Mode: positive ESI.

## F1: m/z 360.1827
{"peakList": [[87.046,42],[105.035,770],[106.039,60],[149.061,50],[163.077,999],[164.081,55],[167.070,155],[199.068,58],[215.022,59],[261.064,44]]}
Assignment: Tentatively Di(propylene glycol) dibenzoate, CC(COCC(C)OC(=O)c1ccccc1)OC(=O)c1ccccc1 (C20H22O5, [M+NH4]+). Likely class: Benzene and substituted derivatives. Elutes at 142 s.
Chance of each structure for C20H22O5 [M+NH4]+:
- Di(propylene glycol) dibenzoate, CC(COCC(C)OC(=O)c1ccccc1)OC(=O)c1ccccc1 (0.62)
- 2-(2-benzoyloxypropoxy)propyl benzoate, CC(COC(=O)c1ccccc1)OCC(C)OC(=O)c1ccccc1 (0.14)
- 2-(1-benzoyloxypropan-2-yloxy)propyl benzoate, CC(COC(=O)c1ccccc1)OC(C)COC(=O)c1ccccc1 (0.06)
- 3-(3-benzoyloxypropoxy)propyl benzoate, O=C(OCCCOCCCOC(=O)c1ccccc1)c1ccccc1 (0.04)
- something else (0.14)
Peaks:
- m/z 87.046 C4H7O2+
- m/z 105.035 C7H5O+
- m/z 149.061 C9H9O2+
- m/z 163.077 C10H11O2+ (loss of C10H15NO3)
- m/z 167.070 C9H11O3+ (loss of C11H15NO2)

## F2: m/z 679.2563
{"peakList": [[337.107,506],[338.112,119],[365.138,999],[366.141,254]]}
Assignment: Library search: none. Ranked ion formulas (unconfirmed): C33H43O15+ (score 0.26, explains 97%); C28H43N2O17+ (score 0.09, explains 100%); C40H39O10+ (score 0.09, explains 97%). Elutes at 147 s.

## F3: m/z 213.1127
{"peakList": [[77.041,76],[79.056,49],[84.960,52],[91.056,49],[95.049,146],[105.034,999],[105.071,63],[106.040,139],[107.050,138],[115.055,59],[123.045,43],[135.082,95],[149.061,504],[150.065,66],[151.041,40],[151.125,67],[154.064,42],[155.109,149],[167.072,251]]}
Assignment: Ion C11H17O4+, likely [M+H]+ of C11H16O4; structure open. Elutes at 148 s.
Chance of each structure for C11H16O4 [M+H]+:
- 4-(3-hydroxypropyl)-2,6-dimethoxyphenol, COc1cc(CCCO)cc(OC)c1O (0.11)
- 2-[2-hydroxyethoxy(phenyl)methoxy]ethanol, OCCOC(OCCO)c1ccccc1 (0.04)
- something else (0.85)
Peaks:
- m/z 79.056 C6H7+ (loss of C5H10O4)
- m/z 91.056 C7H7+ (loss of C4H10O4)
- m/z 95.049 C6H7O+ (loss of C5H10O3)
- m/z 105.034 C7H5O+ (loss of C4H12O3)
- m/z 105.071 C8H9+ (loss of C3H8O4)
- m/z 107.050 C7H7O+ (loss of C4H10O3)
- m/z 115.055 C9H7+ (loss of C2H10O4)
- m/z 123.045 C7H7O2+ (loss of C4H10O2)
- m/z 135.082 C9H11O+ (loss of C2H6O3)
- m/z 149.061 C9H9O2+ (loss of C2H8O2)
- m/z 151.041 C8H7O3+ (loss of C3H10O)
- m/z 155.109 C9H15O2+ (loss of C2H2O2)
- m/z 167.072 C9H11O3+ (loss of C2H6O)

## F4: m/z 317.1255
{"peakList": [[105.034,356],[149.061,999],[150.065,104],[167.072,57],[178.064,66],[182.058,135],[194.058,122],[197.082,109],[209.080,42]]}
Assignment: Ion C14H21O8+, likely [M+H]+ of C14H20O8; structure open. A better scan would help confirm this. Elutes at 151 s.
Peaks:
- m/z 105.034 C7H5O+
- m/z 149.061 C9H9O2+ (loss of C5H12O6)
- m/z 167.072 C9H11O3+ (loss of C5H10O5)
- m/z 197.082 C10H13O4+ (loss of C4H8O4)
- m/z 209.080 C11H13O4+ (loss of C3H8O4)

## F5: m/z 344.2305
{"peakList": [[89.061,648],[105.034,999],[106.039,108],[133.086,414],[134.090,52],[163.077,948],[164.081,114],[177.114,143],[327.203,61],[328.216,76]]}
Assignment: Likely heptaethylene glycol, OCCOCCOCCOCCOCCOCCOCCO (C14H30O8, [M+NH4]+). Likely class: Organooxygen compounds. Elutes at 156 s.
Chance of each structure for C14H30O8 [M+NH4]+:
- heptaethylene glycol, OCCOCCOCCOCCOCCOCCOCCO (0.89)
- something else (0.11)
Peaks:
- m/z 89.061 C4H9O2+ (piece *CCOCCO)
- m/z 105.034 C7H5O+
- m/z 133.086 C6H13O3+ (piece *CCOCCOCCO)
- m/z 163.077 C10H11O2+ (loss of C4H23NO6)
- m/z 177.114 C8H17O4+ (piece *CCOCCOCCOCCO)
- m/z 327.203 C14H31O8+ (loss of NH3)

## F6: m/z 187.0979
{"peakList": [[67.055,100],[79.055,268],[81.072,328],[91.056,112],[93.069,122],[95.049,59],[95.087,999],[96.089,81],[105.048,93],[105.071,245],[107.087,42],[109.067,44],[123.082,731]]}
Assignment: Ion C9H15O4+, likely [M+H]+ of C9H14O4; structure open. A better scan would help confirm this. Elutes at 157 s.
Peaks:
- m/z 67.055 C5H7+ (loss of C4H8O4)
- m/z 79.055 C6H7+ (loss of C3H8O4)
- m/z 81.072 C6H9+ (loss of C3H6O4)
- m/z 91.056 C7H7+ (loss of C2H8O4)
- m/z 93.069 C7H9+ (loss of C2H6O4)
- m/z 95.049 C6H7O+ (loss of C3H8O3)
- m/z 95.087 C7H11+ (loss of C2H4O4)
- m/z 105.071 C8H9+ (loss of CH6O4)
- m/z 107.087 C8H11+ (loss of CH4O4)
- m/z 109.067 C7H9O+ (loss of C2H6O3)
- m/z 123.082 C8H11O+ (loss of CH2O2 + H2O)

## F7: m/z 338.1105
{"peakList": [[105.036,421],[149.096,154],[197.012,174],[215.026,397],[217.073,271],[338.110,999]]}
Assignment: Ion formula probably C18H18NaO5+. What was isolated is the M+1 isotope of that ion. Elutes at 160 s.

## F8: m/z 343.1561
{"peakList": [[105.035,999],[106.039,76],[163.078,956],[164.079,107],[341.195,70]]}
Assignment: Tentatively Di(propylene glycol) dibenzoate, CC(COCC(C)OC(=O)c1ccccc1)OC(=O)c1ccccc1 (C20H22O5, [M+H]+). Likely class: Benzene and substituted derivatives. Elutes at 166 s.
Chance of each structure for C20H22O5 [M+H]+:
- Di(propylene glycol) dibenzoate, CC(COCC(C)OC(=O)c1ccccc1)OC(=O)c1ccccc1 (0.60)
- 2-(2-benzoyloxypropoxy)propyl benzoate, CC(COC(=O)c1ccccc1)OCC(C)OC(=O)c1ccccc1 (0.11)
- 3-(3-benzoyloxypropoxy)propyl benzoate, O=C(OCCCOCCCOC(=O)c1ccccc1)c1ccccc1 (0.10)
- 2-(1-benzoyloxypropan-2-yloxy)propyl benzoate, CC(COC(=O)c1ccccc1)OC(C)COC(=O)c1ccccc1 (0.09)
- something else (0.10)
Peaks:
- m/z 105.035 C7H5O+
- m/z 163.078 C10H11O2+ (loss of C10H12O3)

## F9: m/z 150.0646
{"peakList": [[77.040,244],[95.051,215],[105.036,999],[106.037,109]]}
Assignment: Ion formula probably C7H8N3O+. A better scan would help confirm this. Much of the strong signal is not assigned to this ion. Elutes at 167 s.

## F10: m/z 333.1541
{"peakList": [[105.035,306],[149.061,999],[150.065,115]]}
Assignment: Tentatively Diethylene glycol dibenzoate, O=C(OCCOCCOC(=O)c1ccccc1)c1ccccc1 (C18H18O5, [M+NH4]+). What was isolated is the M+1 isotope of that ion. Elutes at 168 s.

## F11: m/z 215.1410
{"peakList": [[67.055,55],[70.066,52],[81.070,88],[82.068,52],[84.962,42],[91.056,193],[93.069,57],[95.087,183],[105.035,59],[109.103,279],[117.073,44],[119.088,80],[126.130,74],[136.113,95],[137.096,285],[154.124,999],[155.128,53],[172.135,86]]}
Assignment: Ion formula probably C10H19N2O3+. Elutes at 176 s.
Chance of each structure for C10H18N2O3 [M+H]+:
- 2-[1-[(carbamoylamino)methyl]cyclohexyl]acetic acid, NC(=O)NCC1(CC(=O)O)CCCCC1 (0.23)
- something else (0.77)
Peaks:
- m/z 67.055 C5H7+ (loss of C5H12N2O3)
- m/z 70.066 C4H8N+ (loss of C6H11NO3)
- m/z 81.070 C6H9+ (loss of C4H10N2O3)
- m/z 91.056 C7H7+ (loss of C3H12N2O3)
- m/z 93.069 C7H9+ (loss of C3H10N2O3)
- m/z 95.087 C7H11+ (loss of C3H8N2O3)
- m/z 105.035 C7H5O+ (loss of C3H14N2O2)
- m/z 109.103 C8H13+ (loss of C2H6N2O3)
- m/z 119.088 C9H11+ (loss of CH8N2O3)
- m/z 126.130 C8H16N+ (loss of C2H3NO3)
- m/z 136.113 C9H14N+ (loss of CH5NO3)
- m/z 137.096 C9H13O+ (loss of CH6N2O2)
- m/z 154.124 C9H16NO+ (loss of CH3NO2)
- m/z 172.135 C9H18NO2+ (loss of HNCO)

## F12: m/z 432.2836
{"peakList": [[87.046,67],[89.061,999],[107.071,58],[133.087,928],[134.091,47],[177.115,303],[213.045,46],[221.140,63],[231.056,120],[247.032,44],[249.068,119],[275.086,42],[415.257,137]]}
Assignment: Likely Nonaethylene glycol, OCCOCCOCCOCCOCCOCCOCCOCCOCCO (C18H38O10, [M+NH4]+). Likely class: Organooxygen compounds. Elutes at 179 s.
Chance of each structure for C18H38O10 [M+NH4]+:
- Nonaethylene glycol, OCCOCCOCCOCCOCCOCCOCCOCCOCCO (0.85)
- something else (0.15)
Peaks:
- m/z 87.046 C4H7O2+
- m/z 89.061 C4H9O2+ (piece *CCOCCO)
- m/z 107.071 C4H11O3+ (piece *OCCOCCO)
- m/z 133.087 C6H13O3+ (piece *CCOCCOCCO)
- m/z 177.115 C8H17O4+ (piece *CCOCCOCCOCCO)
- m/z 221.140 C10H21O5+ (piece *CCOCCOCCOCCOCCO)
- m/z 415.257 C18H39O10+ (loss of NH3)

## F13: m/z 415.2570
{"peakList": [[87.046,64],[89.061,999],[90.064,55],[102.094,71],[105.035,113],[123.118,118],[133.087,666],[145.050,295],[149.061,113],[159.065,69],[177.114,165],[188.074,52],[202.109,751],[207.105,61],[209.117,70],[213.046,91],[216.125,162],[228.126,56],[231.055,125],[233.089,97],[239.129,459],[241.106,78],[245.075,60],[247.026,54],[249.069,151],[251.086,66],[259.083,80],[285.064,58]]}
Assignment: Likely Nonaethylene glycol, OCCOCCOCCOCCOCCOCCOCCOCCOCCO (C18H38O10, [M+H]+). Elutes at 179 s.
Chance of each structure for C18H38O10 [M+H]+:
- Nonaethylene glycol, OCCOCCOCCOCCOCCOCCOCCOCCOCCO (0.77)
- something else (0.23)
Peaks:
- m/z 87.046 C4H7O2+
- m/z 89.061 C4H9O2+ (piece *CCOCCO)
- m/z 105.035 C7H5O+
- m/z 123.118 C9H15+
- m/z 133.087 C6H13O3+ (piece *CCOCCOCCO)
- m/z 145.050 C6H9O4+
- m/z 149.061 C9H9O2+
- m/z 159.065 C7H11O4+
- m/z 177.114 C8H17O4+ (piece *CCOCCOCCOCCO)
- m/z 209.117 C12H17O3+

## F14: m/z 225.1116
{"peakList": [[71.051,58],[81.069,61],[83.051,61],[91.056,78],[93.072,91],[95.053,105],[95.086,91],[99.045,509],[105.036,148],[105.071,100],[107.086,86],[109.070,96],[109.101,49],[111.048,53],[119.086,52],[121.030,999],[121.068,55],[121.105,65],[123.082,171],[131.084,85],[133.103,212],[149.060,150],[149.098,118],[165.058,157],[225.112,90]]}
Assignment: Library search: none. Ranked ion formulas (unconfirmed): C12H17O4+ (score 0.64, explains 74%). Top candidate: [M+H]+ of C12H16O4. If C12H17O4+: assigned ions: 149.098 C10H13O+, 149.060 C9H9O2+, 133.103 C10H13+, 123.082 C8H11O+, 121.030 C7H5O2+, 119.086 C9H11+, 109.101 C8H13+, 107.086 C8H11+, 105.071 C8H9+, 99.045 C5H7O2+, 95.086 C7H11+, 93.072 C7H9+, 91.056 C7H7+, 83.051 C5H7O+, 81.069 C6H9+, 71.051 C4H7O+. Elutes at 181 s.

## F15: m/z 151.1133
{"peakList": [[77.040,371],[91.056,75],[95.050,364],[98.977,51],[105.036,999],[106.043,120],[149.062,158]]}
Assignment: Ion formula C10H15O+; adduct and structure open. A better scan would help confirm this. Much of the strong signal is not assigned to this ion. Elutes at 182 s.

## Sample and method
Organism: Homo sapiens
Instrument: maXis
Preparation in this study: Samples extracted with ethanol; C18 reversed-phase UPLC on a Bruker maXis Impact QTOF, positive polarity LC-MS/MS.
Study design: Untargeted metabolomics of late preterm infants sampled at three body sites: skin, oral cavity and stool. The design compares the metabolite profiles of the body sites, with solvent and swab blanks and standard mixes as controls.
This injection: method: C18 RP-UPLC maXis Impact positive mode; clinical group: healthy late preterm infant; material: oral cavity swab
